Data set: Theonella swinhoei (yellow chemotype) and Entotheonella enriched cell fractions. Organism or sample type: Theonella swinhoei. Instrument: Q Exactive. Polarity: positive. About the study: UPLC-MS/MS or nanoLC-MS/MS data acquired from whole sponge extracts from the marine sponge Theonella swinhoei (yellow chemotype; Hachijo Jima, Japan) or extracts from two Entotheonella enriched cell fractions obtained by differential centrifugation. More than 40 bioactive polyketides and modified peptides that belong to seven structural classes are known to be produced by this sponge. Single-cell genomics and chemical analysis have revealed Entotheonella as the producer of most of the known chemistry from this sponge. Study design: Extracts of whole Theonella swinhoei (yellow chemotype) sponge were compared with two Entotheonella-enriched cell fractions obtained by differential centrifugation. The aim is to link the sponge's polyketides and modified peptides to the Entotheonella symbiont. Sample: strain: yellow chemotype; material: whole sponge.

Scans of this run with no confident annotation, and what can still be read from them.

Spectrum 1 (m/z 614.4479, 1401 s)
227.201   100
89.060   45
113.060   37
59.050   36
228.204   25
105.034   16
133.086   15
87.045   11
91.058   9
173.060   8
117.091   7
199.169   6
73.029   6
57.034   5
Low-mass fragments fit 117.091 C6H13O2+, 113.060 C6H9O2+, 89.060 C4H9O2+, 87.045 C4H7O2+, 73.029 C3H5O2+, 59.050 C3H7O+. Commonly read as 89.060 (polyethylene glycol unit), though other structures fit.

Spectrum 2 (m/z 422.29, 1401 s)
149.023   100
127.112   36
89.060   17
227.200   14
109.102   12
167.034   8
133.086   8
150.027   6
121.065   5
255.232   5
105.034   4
Low-mass fragments fit 127.112 C8H15O+, 121.065 C8H9O+, 109.102 C8H13+, 89.060 C4H9O2+. Commonly read as 89.060 (polyethylene glycol unit), though other structures fit.

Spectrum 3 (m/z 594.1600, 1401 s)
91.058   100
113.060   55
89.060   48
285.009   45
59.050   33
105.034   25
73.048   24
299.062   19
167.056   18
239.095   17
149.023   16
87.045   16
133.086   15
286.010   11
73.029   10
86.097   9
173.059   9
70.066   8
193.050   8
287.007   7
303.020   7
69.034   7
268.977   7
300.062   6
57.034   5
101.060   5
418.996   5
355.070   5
Low-mass fragments fit 113.060 C6H9O2+, 101.060 C5H9O2+, 89.060 C4H9O2+, 87.045 C4H7O2+, 86.097 C5H12N+, 73.029 C3H5O2+, 70.066 C4H8N+, 69.034 C4H5O+, 59.050 C3H7O+. Commonly read as 89.060 (polyethylene glycol unit), though other structures fit.

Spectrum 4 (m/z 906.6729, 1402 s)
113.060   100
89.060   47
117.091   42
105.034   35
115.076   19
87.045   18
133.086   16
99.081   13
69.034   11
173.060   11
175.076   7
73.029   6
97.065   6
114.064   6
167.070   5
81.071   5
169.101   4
Low-mass fragments fit 117.091 C6H13O2+, 115.076 C6H11O2+, 113.060 C6H9O2+, 99.081 C6H11O+, 97.065 C6H9O+, 89.060 C4H9O2+, 87.045 C4H7O2+, 81.071 C6H9+, 73.029 C3H5O2+, 69.034 C4H5O+. Commonly read as 89.060 (polyethylene glycol unit), though other structures fit.

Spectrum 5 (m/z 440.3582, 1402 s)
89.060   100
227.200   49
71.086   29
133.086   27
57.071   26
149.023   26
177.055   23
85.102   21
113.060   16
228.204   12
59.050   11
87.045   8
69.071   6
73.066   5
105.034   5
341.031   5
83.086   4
Low-mass fragments fit 113.060 C6H9O2+, 89.060 C4H9O2+, 87.045 C4H7O2+, 85.102 C6H13+, 73.066 C4H9O+, 71.086 C5H11+, 69.071 C5H9+. Commonly read as 89.060 (polyethylene glycol unit), though other structures fit.

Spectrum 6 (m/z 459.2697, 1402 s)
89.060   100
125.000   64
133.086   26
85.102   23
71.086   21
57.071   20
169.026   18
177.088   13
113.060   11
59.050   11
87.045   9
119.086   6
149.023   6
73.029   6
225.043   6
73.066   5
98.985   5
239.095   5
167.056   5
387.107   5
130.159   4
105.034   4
Low-mass fragments fit 119.086 C9H11+, 113.060 C6H9O2+, 89.060 C4H9O2+, 87.045 C4H7O2+, 85.102 C6H13+, 73.066 C4H9O+, 73.029 C3H5O2+, 71.086 C5H11+, 59.050 C3H7O+, 57.071 C4H9+. Commonly read as 89.060 (polyethylene glycol unit), though other structures fit.

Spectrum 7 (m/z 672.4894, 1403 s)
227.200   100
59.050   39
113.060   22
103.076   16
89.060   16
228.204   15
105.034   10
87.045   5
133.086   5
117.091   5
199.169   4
Low-mass fragments fit 113.060 C6H9O2+, 103.076 C5H11O2+, 89.060 C4H9O2+, 87.045 C4H7O2+, 59.050 C3H7O+. Commonly read as 89.060 (polyethylene glycol unit), though other structures fit.

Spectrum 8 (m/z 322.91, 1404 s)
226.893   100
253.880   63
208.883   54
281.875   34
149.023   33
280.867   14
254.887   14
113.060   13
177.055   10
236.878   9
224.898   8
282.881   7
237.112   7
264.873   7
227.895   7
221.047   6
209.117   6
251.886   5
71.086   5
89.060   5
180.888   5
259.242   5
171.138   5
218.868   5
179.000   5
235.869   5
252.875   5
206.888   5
Low-mass fragments fit 113.060 C6H9O2+, 89.060 C4H9O2+, 71.086 C5H11+.

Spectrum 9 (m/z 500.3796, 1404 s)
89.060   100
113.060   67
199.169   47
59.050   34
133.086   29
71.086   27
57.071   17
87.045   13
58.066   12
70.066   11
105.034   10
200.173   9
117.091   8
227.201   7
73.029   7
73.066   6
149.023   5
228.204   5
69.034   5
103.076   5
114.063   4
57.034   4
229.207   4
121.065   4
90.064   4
Low-mass fragments fit 117.091 C6H13O2+, 113.060 C6H9O2+, 89.060 C4H9O2+, 87.045 C4H7O2+, 73.066 C4H9O+, 73.029 C3H5O2+, 71.086 C5H11+, 70.066 C4H8N+, 59.050 C3H7O+. Commonly read as 89.060 (polyethylene glycol unit), though other structures fit.

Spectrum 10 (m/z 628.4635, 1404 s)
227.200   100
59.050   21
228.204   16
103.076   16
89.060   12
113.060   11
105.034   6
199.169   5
Low-mass fragments fit 113.060 C6H9O2+, 103.076 C5H11O2+, 89.060 C4H9O2+, 59.050 C3H7O+.

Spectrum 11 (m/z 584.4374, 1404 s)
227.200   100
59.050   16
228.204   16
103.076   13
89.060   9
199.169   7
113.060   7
Low-mass fragments fit 113.060 C6H9O2+, 103.076 C5H11O2+, 89.060 C4H9O2+, 59.050 C3H7O+.

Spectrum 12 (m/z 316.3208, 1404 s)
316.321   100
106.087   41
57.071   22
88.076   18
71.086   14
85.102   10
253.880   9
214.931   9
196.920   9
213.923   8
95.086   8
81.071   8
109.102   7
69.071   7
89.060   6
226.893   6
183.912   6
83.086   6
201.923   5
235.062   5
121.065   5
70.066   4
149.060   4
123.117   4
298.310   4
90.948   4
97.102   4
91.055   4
Low-mass fragments fit 109.102 C8H13+, 106.087 C4H12NO2+, 97.102 C7H13+, 95.086 C7H11+, 91.055 C7H7+, 89.060 C4H9O2+, 88.076 C4H10NO+, 85.102 C6H13+, 83.086 C6H11+, 81.071 C6H9+, 71.086 C5H11+, 70.066 C4H8N+, 69.071 C5H9+, 57.071 C4H9+. Commonly read as 89.060 (polyethylene glycol unit), though other structures fit.

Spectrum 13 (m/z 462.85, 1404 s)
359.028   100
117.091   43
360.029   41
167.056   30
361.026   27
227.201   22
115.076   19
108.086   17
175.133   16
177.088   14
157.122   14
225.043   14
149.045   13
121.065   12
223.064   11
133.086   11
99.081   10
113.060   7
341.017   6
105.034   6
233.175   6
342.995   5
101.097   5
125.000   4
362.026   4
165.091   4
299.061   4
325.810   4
Likely siloxane background ion. Estimated probability 0.95.

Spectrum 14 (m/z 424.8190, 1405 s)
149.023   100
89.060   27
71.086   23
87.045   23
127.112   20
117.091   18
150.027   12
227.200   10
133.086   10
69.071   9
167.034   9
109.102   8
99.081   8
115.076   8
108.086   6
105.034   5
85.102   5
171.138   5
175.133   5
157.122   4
Low-mass fragments fit 127.112 C8H15O+, 117.091 C6H13O2+, 115.076 C6H11O2+, 109.102 C8H13+, 99.081 C6H11O+, 89.060 C4H9O2+, 87.045 C4H7O2+, 71.086 C5H11+, 69.071 C5H9+. Commonly read as 89.060 (polyethylene glycol unit), though other structures fit.

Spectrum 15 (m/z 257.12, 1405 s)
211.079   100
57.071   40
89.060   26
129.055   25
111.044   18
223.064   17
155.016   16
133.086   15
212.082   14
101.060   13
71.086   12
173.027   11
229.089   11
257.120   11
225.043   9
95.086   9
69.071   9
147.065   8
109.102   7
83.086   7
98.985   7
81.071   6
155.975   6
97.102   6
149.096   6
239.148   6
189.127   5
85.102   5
Low-mass fragments fit 129.055 C6H9O3+, 111.044 C6H7O2+, 109.102 C8H13+, 101.060 C5H9O2+, 97.102 C7H13+, 95.086 C7H11+, 89.060 C4H9O2+, 83.086 C6H11+, 81.071 C6H9+, 71.086 C5H11+, 69.071 C5H9+. Commonly read as 89.060 (polyethylene glycol unit), though other structures fit.
